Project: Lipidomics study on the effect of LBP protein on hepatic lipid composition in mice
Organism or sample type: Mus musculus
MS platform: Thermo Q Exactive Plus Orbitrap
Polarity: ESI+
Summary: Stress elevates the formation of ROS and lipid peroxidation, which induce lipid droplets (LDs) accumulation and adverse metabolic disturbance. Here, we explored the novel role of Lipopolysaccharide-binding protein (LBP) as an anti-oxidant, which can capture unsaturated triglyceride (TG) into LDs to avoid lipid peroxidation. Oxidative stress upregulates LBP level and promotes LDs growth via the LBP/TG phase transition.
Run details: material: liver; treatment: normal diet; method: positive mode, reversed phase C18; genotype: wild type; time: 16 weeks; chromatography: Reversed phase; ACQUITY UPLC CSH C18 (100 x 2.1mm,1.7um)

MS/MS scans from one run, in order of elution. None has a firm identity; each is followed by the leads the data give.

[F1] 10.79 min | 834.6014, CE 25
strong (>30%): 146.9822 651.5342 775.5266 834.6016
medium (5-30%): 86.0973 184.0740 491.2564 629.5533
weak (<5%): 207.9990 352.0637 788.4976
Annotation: Best ion formula, uncertain: C46H86NNaO8P+. Likely class: Glycerophospholipids.
Peak formulas, by exact mass: 86.0973: C5H12N+; 146.9822: C2H5NaO4P+; 491.2564: C25H41NaO6P+; 834.6016: C46H86NNaO8P+ precursor

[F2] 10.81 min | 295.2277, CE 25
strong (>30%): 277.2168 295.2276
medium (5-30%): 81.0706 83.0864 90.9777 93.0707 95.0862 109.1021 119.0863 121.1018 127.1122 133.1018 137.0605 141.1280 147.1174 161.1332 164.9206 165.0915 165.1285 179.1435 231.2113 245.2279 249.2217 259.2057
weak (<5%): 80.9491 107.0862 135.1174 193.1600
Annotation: Ion formula C18H31O3+; adduct and structure open.

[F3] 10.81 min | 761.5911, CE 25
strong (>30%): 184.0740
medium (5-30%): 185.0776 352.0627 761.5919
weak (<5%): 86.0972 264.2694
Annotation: Probably PC 34:1, C42H82NO8P, as [M+H]+. What was isolated is the M+1 isotope of that ion. The spectrum may be mixed.

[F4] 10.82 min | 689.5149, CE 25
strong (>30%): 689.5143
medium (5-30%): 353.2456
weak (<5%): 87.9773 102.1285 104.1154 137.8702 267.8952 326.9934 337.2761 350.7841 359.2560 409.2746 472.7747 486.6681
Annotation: Best ion formula, uncertain: C43H70NaO5+. A better scan would help confirm this.

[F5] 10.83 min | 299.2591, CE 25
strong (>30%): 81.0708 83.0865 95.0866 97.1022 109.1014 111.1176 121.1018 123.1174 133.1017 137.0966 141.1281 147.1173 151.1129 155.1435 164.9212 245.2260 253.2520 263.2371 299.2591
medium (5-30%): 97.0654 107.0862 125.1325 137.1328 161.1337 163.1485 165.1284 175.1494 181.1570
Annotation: Likely formula C18H34O3 ([M+H]+, ion C18H35O3+).
Peak formulas, by exact mass: 81.0708: C6H9+; 83.0865: C6H11+; 95.0866: C7H11+; 97.0654: C6H9O+; 97.1022: C7H13+; 107.0862: C8H11+; 109.1014: C8H13+; 111.1176: C8H15+; 121.1018: C9H13+; 123.1174: C9H15+; 125.1325: C9H17+; 133.1017: C10H13+; 137.0966: C9H13O+; 137.1328: C10H17+; 141.1281: C9H17O+; 147.1173: C11H15+; 151.1129: C10H15O+; 155.1435: C10H19O+; 161.1337: C12H17+; 299.2591: C18H35O3+ precursor
Candidates for C18H34O3 [M+H]+, with the chance of each: FA 18:1+1O, CCCCCCCCC1OC1CCCCCCCC(=O)O 0.11; 10-Oxooctadecanoic acid, CCCCCCCCC(=O)CCCCCCCCC(=O)O 0.05; 12-Oxooctadecanoic acid, CCCCCCC(=O)CCCCCCCCCCC(=O)O 0.04; something else 0.80

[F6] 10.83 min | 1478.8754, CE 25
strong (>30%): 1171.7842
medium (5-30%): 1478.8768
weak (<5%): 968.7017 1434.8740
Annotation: Likely formula C71H129N3O27 ([M+Na]+, ion C71H129N3NaO27+). Another ion of the same compound would help confirm this.

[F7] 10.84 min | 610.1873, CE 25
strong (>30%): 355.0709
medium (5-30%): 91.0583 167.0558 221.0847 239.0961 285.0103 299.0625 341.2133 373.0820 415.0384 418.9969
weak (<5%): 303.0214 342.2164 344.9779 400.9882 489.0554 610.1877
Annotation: Likely siloxane background ion.

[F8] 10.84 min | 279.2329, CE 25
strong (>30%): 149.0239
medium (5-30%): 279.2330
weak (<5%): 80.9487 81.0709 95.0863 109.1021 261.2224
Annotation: Ion formula C18H31O2+; adduct and structure open. Much of the strong signal is not assigned to this ion. The spectrum may be mixed.
